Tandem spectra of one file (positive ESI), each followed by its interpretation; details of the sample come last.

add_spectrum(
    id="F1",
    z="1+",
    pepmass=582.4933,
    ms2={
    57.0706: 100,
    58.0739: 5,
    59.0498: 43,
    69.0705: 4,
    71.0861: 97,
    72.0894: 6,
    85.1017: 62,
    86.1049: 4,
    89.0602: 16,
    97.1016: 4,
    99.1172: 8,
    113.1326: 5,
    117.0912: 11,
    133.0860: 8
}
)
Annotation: [M+NH4]+ of C31H64O8; a weak lead is CCCCCCCCCCCCOCC(C)OCC(C)OCC(C)OCC(C)OCC(C)OCCOCCO or something close to it. Class: Organooxygen compounds. RT 10.7 min.
Possible structures for C31H64O8 [M+NH4]+ (probability): CCCCCCCCCCOCC(C)OCC(C)OCC(C)OCC(C)OCC(C)OCC(C)OCC(C)O (in silico): 11%; CCCCCCCCCCCCOCC(C)OCC(C)OCC(C)OCC(C)OCC(C)OCCOCCO: 6%; CCCCCCCCCCCCCOCC(C)OCC(C)OCC(C)OCC(C)OCCOCCOCCO: 5%; something else: 78%
Annotated peaks: 57.0706 C4H9+; 59.0498 C3H7O+; 69.0705 C5H9+; 71.0861 C5H11+; 85.1017 C6H13+; 97.1016 C7H13+; 99.1172 C7H15+; 113.1326 C8H17+; 117.0912 C6H13O2+

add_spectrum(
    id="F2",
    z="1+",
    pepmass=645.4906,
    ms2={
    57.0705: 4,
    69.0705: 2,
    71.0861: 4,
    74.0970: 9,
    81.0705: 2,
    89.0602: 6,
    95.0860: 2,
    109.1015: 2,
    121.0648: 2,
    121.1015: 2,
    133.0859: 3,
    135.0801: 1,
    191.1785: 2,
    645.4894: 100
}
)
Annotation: Ion formula probably C34H70NaO9+. This ion alone may not settle the call. RT 10.7 min.
Annotated peaks: 57.0705 C4H9+; 69.0705 C5H9+; 71.0861 C5H11+; 81.0705 C6H9+; 95.0860 C7H11+; 109.1015 C8H13+; 121.0648 C8H9O+; 135.0801 C9H11O+; 645.4894 C34H70NaO9+ precursor

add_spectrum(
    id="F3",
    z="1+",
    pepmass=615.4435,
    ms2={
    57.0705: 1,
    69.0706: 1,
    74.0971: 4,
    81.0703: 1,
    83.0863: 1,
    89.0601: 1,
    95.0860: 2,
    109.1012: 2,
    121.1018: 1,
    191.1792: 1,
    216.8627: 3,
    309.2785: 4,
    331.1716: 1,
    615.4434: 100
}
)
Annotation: Ion formula probably C32H64NaO9+. This ion alone may not settle the call. RT 10.7 min.
Annotated peaks: 57.0705 C4H9+; 69.0706 C5H9+; 81.0703 C6H9+; 83.0863 C6H11+; 95.0860 C7H11+; 109.1012 C8H13+; 191.1792 C14H23+; 309.2785 C20H37O2+; 615.4434 C32H64NaO9+ precursor

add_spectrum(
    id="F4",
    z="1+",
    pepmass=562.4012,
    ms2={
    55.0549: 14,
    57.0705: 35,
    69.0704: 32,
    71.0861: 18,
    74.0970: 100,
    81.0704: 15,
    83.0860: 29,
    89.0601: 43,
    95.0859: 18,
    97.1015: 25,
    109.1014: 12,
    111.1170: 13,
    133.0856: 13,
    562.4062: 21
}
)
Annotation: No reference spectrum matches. No confident formula. Low-mass fragments fit 111.1170 C8H15+, 109.1014 C8H13+, 97.1015 C7H13+, 95.0859 C7H11+, 89.0601 C4H9O2+, 83.0860 C6H11+, 81.0704 C6H9+, 74.0970 C4H12N+, 69.0704 C5H9+. RT 10.8 min.

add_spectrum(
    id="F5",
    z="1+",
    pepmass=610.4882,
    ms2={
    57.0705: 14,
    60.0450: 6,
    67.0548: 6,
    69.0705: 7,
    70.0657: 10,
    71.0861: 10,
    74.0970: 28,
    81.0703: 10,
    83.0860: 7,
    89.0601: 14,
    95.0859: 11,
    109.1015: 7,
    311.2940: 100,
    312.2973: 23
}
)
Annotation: The ion is C32H68NO9+. This scan alone may not settle the call. RT 10.7 min.
Annotated peaks: 57.0705 C4H9+; 67.0548 C5H7+; 69.0705 C5H9+; 71.0861 C5H11+; 81.0703 C6H9+; 83.0860 C6H11+; 95.0859 C7H11+; 109.1015 C8H13+; 311.2940 C20H39O2+

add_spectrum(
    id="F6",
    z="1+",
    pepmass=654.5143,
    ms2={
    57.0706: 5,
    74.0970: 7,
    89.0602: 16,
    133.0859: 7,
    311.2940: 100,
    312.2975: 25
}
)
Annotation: [M+NH4]+ of C34H68O10; probably CCCCCCCCCCCCCCCCCC(=O)OCCOCCOCCOCCOCCOCCOCCOCCO or a near isomer. Class: Fatty Acyls. RT 10.7 min.
Possible structures for C34H68O10 [M+NH4]+ (probability): CCCCCCCCCCCCCCCCCC(=O)OCCOCCOCCOCCOCCOCCOCCOCCO: 72%; something else: 28%
Annotated peaks: 57.0706 C4H9+; 311.2940 C20H39O2+

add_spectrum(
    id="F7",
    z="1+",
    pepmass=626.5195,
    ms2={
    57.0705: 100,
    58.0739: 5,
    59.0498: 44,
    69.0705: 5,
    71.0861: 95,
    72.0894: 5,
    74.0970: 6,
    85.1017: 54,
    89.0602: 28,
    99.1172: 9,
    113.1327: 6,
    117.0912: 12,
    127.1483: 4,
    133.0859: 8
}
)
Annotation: [M+NH4]+ of C33H68O9; a weak lead is CCCCCCCCCCCCCCOCC(C)OCC(C)OCC(C)OCCOCCOCCOCCOCCO or something close to it. Class: Organooxygen compounds. RT 10.7 min.
Annotated peaks: 57.0705 C4H9+; 59.0498 C3H7O+; 69.0705 C5H9+; 71.0861 C5H11+; 85.1017 C6H13+; 99.1172 C7H15+; 113.1327 C8H17+; 117.0912 C6H13O2+; 127.1483 C9H19+

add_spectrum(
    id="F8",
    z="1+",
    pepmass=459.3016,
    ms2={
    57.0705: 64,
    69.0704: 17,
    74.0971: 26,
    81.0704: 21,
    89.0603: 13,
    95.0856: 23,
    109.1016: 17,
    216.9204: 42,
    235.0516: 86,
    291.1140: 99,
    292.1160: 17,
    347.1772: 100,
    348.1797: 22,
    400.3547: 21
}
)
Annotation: C28H44O3P+; most likely C28H43O3P as [M+H]+. No structure assigned. Class: Benzene and substituted derivatives. RT 10.7 min.
Possible structures for C28H43O3P [M+H]+ (probability): bis(2,4-ditert-butylphenyl) hydrogen phosphite, CC(C)(C)c1ccc(OP(O)Oc2ccc(C(C)(C)C)cc2C(C)(C)C)c(C(C)(C)C)c1: 14%; bis(3,4-ditert-butylphenyl) hydrogen phosphite, CC(C)(C)c1ccc(OP(O)Oc2ccc(C(C)(C)C)c(C(C)(C)C)c2)cc1C(C)(C)C: 3%; something else: 83%
Annotated peaks: 57.0705 C4H9+; 69.0704 C5H9+; 81.0704 C6H9+; 95.0856 C7H11+; 109.1016 C8H13+; 235.0516 C12H12O3P+; 291.1140 C16H20O3P+; 347.1772 C20H28O3P+

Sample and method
Source given for the study: environmental samples
Instrument: Q Exactive HF
Preparation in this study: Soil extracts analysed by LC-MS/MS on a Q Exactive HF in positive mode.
Method: positive mode LC-MS/MS, Q Exactive HF
Material: forest soil
Setting: forest
Project: Tuebingen Forest Soil Meta-Metabolome
